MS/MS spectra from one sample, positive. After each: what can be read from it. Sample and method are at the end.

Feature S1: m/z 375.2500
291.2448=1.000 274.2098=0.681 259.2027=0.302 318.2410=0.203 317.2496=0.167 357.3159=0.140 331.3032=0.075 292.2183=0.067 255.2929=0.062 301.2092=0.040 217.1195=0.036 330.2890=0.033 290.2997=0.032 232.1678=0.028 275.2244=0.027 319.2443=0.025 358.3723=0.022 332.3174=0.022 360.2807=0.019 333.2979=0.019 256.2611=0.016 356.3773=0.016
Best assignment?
Best ion formula, uncertain: C21H36NaO4+. Another ion of the same compound would help confirm this. Some main peaks are unassigned, so the spectrum may be mixed. Elutes at 998 s.

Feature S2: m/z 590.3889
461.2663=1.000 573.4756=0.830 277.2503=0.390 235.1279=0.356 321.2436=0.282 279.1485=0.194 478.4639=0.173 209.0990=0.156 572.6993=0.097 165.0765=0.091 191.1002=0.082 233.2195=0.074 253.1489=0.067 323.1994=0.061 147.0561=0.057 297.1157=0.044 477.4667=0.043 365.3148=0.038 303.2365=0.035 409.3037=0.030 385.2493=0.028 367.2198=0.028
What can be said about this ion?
The ion is C30H56NO10+. A better scan would help confirm this. Elutes at 987 s.

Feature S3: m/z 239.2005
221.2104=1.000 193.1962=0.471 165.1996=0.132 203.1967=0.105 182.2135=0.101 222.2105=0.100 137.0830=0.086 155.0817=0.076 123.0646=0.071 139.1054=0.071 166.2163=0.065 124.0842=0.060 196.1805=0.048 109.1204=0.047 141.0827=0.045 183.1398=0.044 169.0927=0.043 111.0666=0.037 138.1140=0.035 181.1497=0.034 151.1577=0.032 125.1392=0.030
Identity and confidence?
Best ion formula, uncertain: C15H27O2+. A better scan would help confirm this. Some main peaks are unassigned, so the spectrum may be mixed. Elutes at 983 s.

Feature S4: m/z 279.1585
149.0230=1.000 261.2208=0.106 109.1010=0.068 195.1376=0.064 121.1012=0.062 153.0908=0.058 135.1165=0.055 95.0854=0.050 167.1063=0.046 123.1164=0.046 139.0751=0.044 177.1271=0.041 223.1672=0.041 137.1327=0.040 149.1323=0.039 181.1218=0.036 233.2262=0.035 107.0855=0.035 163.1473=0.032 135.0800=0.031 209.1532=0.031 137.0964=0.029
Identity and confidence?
C16H23O4+; most likely C16H22O4 as [M+H]+. No structure assigned. Class: Benzene and substituted derivatives. Elutes at 992 s.
Candidates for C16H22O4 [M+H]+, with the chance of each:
- Dibutyl phthalate, CCCCOC(=O)c1ccccc1C(=O)OCCCC: 0.17
- Diisobutyl phthalate, CC(C)COC(=O)c1ccccc1C(=O)OCC(C)C: 0.08
- MEHP, CCCCC(CC)COC(=O)c1ccccc1C(=O)O: 0.08
- Octyl hydrogen phthalate, CCCCCCCCOC(=O)c1ccccc1C(=O)O: 0.05
- something else: 0.62
Peak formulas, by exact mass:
- 95.0854 = C7H11+ loss of C9H12O4
- 109.1010 = C8H13+ loss of C8H10O4
- 121.1012 = C9H13+ loss of C7H10O4
- 123.1164 = C9H15+ loss of C7H8O4
- 135.1165 = C10H15+ loss of C6H8O4
- 137.1327 = C10H17+ loss of C6H6O4
- 139.0751 = C8H11O2+ loss of C8H12O2
- 149.0230 = C8H5O3+ loss of C8H18O
- 153.0908 = C9H13O2+ loss of C7H10O2
- 167.1063 = C10H15O2+ loss of C6H8O2
- 177.1271 = C12H17O+ loss of C4H6O3
- 195.1376 = C12H19O2+ loss of C4H4O2

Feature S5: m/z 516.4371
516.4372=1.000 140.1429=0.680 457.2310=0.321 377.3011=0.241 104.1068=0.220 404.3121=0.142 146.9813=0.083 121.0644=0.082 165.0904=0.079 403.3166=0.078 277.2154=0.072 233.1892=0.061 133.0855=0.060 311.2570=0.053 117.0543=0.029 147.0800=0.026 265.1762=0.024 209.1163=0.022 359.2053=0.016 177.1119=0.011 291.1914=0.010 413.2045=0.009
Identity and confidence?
Low-mass fragments fit 140.1429 C9H18N+, 104.1068 C5H14NO+. Elutes at 983 s.

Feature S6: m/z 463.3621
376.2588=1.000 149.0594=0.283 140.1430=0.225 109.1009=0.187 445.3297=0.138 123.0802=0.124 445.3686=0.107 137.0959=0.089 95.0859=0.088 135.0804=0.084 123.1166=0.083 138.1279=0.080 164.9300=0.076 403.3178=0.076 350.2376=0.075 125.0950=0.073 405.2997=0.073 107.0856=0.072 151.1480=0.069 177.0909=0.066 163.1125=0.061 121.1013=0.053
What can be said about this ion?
Low-mass fragments fit 151.1480 C11H19+, 140.1430 C9H18N+, 138.1279 C9H16N+, 135.0804 C9H11O+, 123.1166 C9H15+, 121.1013 C9H13+, 109.1009 C8H13+, 107.0856 C8H11+, 95.0859 C7H11+. Tentative formulas, best first: C26H47N4O3+ 0.14. Elutes at 984 s.

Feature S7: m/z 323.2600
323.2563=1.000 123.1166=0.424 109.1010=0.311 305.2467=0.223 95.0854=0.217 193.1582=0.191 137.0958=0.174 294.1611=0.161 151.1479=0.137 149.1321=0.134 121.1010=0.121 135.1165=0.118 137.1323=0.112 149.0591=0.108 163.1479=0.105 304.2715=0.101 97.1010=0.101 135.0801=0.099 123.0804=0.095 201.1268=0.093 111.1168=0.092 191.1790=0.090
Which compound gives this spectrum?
Low-mass fragments fit 123.1166 C9H15+, 123.0804 C8H11O+, 121.1010 C9H13+, 111.1168 C8H15+, 109.1010 C8H13+, 97.1010 C7H13+, 95.0854 C7H11+. Elutes at 989 s.

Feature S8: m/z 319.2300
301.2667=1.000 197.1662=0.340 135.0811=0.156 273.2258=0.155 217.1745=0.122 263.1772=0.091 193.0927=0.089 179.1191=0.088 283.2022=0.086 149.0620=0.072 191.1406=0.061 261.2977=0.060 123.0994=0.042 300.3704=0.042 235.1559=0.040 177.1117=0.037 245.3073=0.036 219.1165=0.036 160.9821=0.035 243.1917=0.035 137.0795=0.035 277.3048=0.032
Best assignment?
Neutral losses: CH2O2 to 273.2258. Elutes at 990 s.

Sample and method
Source: Homo sapiens
MS platform: LTQ Orbitrap Velos
Study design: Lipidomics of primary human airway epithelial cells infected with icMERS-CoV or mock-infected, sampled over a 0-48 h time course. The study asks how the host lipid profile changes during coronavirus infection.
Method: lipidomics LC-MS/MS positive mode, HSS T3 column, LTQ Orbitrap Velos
Time: 0 h
Treatment: mock infection
Material: primary human airway epithelial cells
Data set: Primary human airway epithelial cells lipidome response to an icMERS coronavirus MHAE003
